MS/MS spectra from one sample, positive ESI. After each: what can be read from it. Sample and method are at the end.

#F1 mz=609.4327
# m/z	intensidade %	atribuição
102.094	3.74
104.107	3.74
183.149	48.12	C10H19N2O+
184.149	5.44
197.126	5.44
201.161	31.79	C10H21N2O2+
211.145	100.00	C11H19N2O2+
212.148	13.43
213.152	4.66
215.176	5.08	C11H23N2O2+
245.116	3.74
247.083	4.15	C11H11N4O3+
256.134	4.71	C16H18NO2+
323.245	6.04
324.225	99.02	C12H30N5O5+
325.229	31.49
381.292	3.78
409.279	34.64	C16H37N6O6+
Call: C31H57N6O6+; most likely C31H56N6O6 as [M+H]+. No structure assigned. Confidence 0.80. Eluted at 5.6 min.
Chance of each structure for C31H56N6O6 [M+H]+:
- CCC(C)C(NC(=O)C1CCCN1)C(=O)NC(CC(C)C)C(=O)NC(C)(C)C(=O)N1CCCC1C(=O)NC(CO)C(C)C (0.12)
- not listed (0.88)

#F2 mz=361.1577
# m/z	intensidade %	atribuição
107.055	5.01
112.071	4.91
146.059	5.55
153.036	24.17
159.064	6.08
160.075	17.55
176.074	4.96	C7H14NO2S+
179.052	4.77
187.054	8.47
188.065	6.91
200.063	6.62
202.109	7.83
203.085	9.44
217.097	100.00	C12H13N2O2+
218.103	59.47
245.092	42.31	C13H13N2O3+
246.100	16.05	C13H14N2O3+•
293.095	8.03	C14H17N2O3S+ (piece *Oc1ccc(C=C2C(=O)N(C)C(SC)C(=O)N2C)cc1)
Call: [M+H]+ of C19H24N2O3S, probably Fusaperazine E, CSC1C(=O)N(C)C(=Cc2ccc(OCC=C(C)C)cc2)C(=O)N1C. Likely class: Carboxylic acids and derivatives. Confidence 0.80. Eluted at 5.7 min.
Chance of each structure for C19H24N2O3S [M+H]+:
- Fusaperazine E, CSC1C(=O)N(C)C(=Cc2ccc(OCC=C(C)C)cc2)C(=O)N1C (0.80)
- not listed (0.20)

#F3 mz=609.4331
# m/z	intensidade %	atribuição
169.129	4.13
179.166	4.29
183.149	40.50	C10H19N2O+
184.149	7.03
195.104	9.71
197.129	12.34	C10H17N2O2+
201.116	4.45
201.162	17.16
211.144	100.00	C11H19N2O2+
212.147	10.14
214.161	4.24	C15H20N+
227.181	4.72
312.224	4.45	C11H30N5O5+
323.230	5.04	C13H31N4O5+
324.226	75.05
325.228	16.04
381.280	5.20
409.282	9.28	C21H37N4O4+
Call: C31H57N6O6+; most likely C31H56N6O6 as [M+H]+. No structure assigned. Confidence 0.79. Eluted at 5.7 min.
Chance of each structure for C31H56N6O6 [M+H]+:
- CCC(C)C(NC(=O)C1CCCN1)C(=O)NC(CC(C)C)C(=O)NC(C)(C)C(=O)N1CCCC1C(=O)NC(CO)C(C)C (0.12)
- not listed (0.88)

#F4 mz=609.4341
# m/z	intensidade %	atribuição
183.147	64.11
197.129	15.41	C10H17N2O2+
201.163	17.42	C15H21+
211.145	85.84	C11H19N2O2+
212.144	13.38	C15H18N+
215.177	22.23	C11H23N2O2+
296.193	19.06	C10H26N5O5+
310.211	25.88
311.228	12.03	C12H31N4O5+
323.246	14.05
324.228	100.00	C17H30N3O3+
325.144	10.49
325.218	11.84
325.254	12.81	C23H33O+
395.262	9.81	C15H35N6O6+
409.278	24.73	C16H37N6O6+
410.285	20.21
607.393	9.81
Call: C31H57N6O6+; most likely C31H56N6O6 as [M+H]+. No structure assigned. Confidence 0.76. Eluted at 5.7 min.
Chance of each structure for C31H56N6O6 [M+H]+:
- CCC(C)C(NC(=O)C1CCCN1)C(=O)NC(CC(C)C)C(=O)NC(C)(C)C(=O)N1CCCC1C(=O)NC(CO)C(C)C (0.12)
- not listed (0.88)

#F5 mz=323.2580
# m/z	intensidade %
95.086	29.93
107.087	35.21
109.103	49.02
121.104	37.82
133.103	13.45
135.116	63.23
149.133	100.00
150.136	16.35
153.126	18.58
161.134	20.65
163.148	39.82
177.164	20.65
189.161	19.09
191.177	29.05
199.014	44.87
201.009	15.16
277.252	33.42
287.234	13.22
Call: Best ion formula, uncertain: C20H35O3+. This scan alone may not settle the call. Eluted at 5.8 min.

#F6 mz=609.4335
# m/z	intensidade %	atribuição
169.135	2.85
183.149	38.06	C10H19N2O+
184.154	4.09
197.129	7.43	C10H17N2O2+
201.160	22.29	C10H21N2O2+
202.160	2.83
211.144	100.00	C11H19N2O2+
212.146	12.30
296.195	6.02
310.212	6.10
323.244	3.00
324.228	83.06	C17H30N3O3+
325.229	15.31
326.234	6.57
381.281	4.46	C15H37N6O5+
395.266	6.23	C20H35N4O4+
409.282	27.08	C21H37N4O4+
410.286	8.29
Call: C31H57N6O6+; most likely C31H56N6O6 as [M+H]+. No structure assigned. Confidence 0.82. Eluted at 5.8 min.
Chance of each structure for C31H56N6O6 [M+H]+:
- CCC(C)C(NC(=O)C1CCCN1)C(=O)NC(CC(C)C)C(=O)NC(C)(C)C(=O)N1CCCC1C(=O)NC(CO)C(C)C (0.13)
- not listed (0.87)

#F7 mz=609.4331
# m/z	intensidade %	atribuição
169.135	4.02	C9H17N2O+
183.150	42.24	C10H19N2O+
184.151	4.17
197.128	11.58	C10H17N2O2+
201.158	22.97
202.164	3.36
211.145	100.00	C11H19N2O2+
212.148	13.57
215.173	3.54
310.210	17.70
311.218	3.50
323.251	3.63
324.227	92.92
325.230	21.95
381.279	4.48
395.267	4.82
409.278	34.67	C16H37N6O6+
410.283	10.66
Call: C31H57N6O6+; most likely C31H56N6O6 as [M+H]+. No structure assigned. Confidence 0.82. Eluted at 5.8 min.
Chance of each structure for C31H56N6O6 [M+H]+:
- CCC(C)C(NC(=O)C1CCCN1)C(=O)NC(CC(C)C)C(=O)NC(C)(C)C(=O)N1CCCC1C(=O)NC(CO)C(C)C (0.13)
- not listed (0.87)

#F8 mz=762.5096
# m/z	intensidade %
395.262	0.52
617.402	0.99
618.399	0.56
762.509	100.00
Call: C37H69N7NaO8+; most likely C37H69N7O8 as [M+Na]+. No structure assigned. Another ion of the same compound would help confirm this. Confidence 0.85. Eluted at 5.8 min.

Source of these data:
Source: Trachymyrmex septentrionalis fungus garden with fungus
Acquired on: maXis
Study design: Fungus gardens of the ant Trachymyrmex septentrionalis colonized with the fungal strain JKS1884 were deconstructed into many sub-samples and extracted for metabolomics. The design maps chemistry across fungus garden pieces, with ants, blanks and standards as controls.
Sample metadata: strain: JKS1884; extract: dichloromethane-methanol 2:1; method: C18 reverse phase, ESI positive, maXis Q-TOF; material: fungus garden
Study: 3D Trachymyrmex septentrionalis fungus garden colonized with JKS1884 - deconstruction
